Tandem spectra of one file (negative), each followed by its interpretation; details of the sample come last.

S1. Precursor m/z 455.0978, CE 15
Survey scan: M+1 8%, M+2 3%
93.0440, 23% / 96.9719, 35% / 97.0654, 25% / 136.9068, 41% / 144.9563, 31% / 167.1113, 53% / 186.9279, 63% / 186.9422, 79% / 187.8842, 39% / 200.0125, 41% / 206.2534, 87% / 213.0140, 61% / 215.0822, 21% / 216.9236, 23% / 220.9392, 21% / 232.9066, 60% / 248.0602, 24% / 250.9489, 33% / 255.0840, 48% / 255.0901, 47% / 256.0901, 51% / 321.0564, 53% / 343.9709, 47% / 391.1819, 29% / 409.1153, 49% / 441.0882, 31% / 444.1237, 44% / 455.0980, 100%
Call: Best ion formula, uncertain: C17H20N4O9P-. It comes off at 306 s.

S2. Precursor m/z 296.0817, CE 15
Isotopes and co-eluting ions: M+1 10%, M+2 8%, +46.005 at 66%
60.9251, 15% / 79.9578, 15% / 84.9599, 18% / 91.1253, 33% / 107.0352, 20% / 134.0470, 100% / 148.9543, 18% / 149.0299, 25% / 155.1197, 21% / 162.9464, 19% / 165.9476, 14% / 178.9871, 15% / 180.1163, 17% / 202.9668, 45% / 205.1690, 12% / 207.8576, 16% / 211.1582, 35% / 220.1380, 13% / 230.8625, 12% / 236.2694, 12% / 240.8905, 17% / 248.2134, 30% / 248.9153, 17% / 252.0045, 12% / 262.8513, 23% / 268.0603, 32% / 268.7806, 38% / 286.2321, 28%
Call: [M-H]- of C11H15N5O3S; a weak lead is 5'-methylthioadenosine, CSCC1OC(n2cnc3c(N)ncnc32)C(O)C1O or something close to it. Some main peaks are unassigned, so the spectrum may be mixed. It comes off at 308 s.

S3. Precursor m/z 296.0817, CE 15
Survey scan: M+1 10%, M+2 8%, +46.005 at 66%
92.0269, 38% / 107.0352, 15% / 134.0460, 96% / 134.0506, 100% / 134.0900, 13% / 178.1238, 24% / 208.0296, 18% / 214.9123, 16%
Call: [M-H]- of C11H15N5O3S; best candidate, uncertain: 5'-methylthioadenosine, CSCC1OC(n2cnc3c(N)ncnc32)C(O)C1O. Estimated probability 0.66. It comes off at 308 s.
Candidates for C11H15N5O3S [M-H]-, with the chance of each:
- 5'-methylthioadenosine, CSCC1OC(n2cnc3c(N)ncnc32)C(O)C1O, p=0.66
- other, p=0.34
Peak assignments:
- 92.0269 = C6H4O-•
- 178.1238 = C9H14N4-•
- 208.0296 = C7H6N5OS- (C4H8O2 lost)

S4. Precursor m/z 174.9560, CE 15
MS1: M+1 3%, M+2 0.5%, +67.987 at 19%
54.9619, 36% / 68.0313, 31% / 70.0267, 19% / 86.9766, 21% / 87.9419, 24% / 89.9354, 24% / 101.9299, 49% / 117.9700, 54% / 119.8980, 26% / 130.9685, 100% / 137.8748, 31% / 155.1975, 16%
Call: Best ion formula, uncertain: CH5O6P2-. Some main peaks are unassigned, so the spectrum may be mixed. It comes off at 309 s.

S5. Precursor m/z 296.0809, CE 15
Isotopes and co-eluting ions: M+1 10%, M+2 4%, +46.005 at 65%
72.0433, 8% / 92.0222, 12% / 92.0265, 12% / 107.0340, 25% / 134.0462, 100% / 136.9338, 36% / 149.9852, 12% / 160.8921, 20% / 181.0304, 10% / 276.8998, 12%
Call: The ion is C11H14N5O3S-. Another ion of the same compound would help confirm this. It comes off at 315 s.

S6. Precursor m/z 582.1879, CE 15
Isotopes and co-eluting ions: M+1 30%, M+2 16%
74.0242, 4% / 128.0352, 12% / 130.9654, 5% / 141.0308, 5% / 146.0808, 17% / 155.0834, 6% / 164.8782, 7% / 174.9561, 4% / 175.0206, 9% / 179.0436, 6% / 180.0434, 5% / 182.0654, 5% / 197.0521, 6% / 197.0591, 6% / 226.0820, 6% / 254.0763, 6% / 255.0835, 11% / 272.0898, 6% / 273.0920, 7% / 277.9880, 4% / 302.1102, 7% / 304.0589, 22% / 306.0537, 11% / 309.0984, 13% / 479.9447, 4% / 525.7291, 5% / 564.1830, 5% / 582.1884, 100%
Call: Mass differences fit H2O to 564.1830. It comes off at 316 s.

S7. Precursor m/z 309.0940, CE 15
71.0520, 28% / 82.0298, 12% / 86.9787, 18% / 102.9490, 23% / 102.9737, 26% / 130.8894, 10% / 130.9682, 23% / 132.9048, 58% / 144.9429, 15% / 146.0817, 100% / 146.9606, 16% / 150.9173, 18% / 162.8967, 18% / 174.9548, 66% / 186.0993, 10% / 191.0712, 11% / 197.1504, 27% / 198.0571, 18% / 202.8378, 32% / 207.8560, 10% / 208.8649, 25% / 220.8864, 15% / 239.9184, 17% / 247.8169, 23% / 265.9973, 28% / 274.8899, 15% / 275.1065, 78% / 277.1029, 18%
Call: Mass differences fit H2S to 275.1065. It comes off at 316 s.

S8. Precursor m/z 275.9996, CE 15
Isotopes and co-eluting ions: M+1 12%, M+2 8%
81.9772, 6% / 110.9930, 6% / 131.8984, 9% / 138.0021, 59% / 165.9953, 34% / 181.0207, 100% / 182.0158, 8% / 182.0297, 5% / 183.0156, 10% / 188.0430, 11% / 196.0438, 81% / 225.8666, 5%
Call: [M-H]- of C9H11NO5S2; best candidate, uncertain: 3-(methylthio)acetaminophen sulfate, CSc1cc(NC(C)=O)ccc1OS(=O)(=O)O. Likely class: Organic sulfuric acids and derivatives. Estimated probability 0.65. It comes off at 318 s.
Candidates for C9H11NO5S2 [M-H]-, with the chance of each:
- 3-(methylthio)acetaminophen sulfate, CSc1cc(NC(C)=O)ccc1OS(=O)(=O)O, p=0.65
- other, p=0.35
Peak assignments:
- 138.0021 = C6H4NOS- (C3H6O4S lost)
- 181.0207 = C8H7NO2S-•
- 182.0297 = C8H8NO2S- (CH2O3S lost)
- 196.0438 = C9H10NO2S- (SO3 lost)

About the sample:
MS platform: Waters SYNAPT G2-S
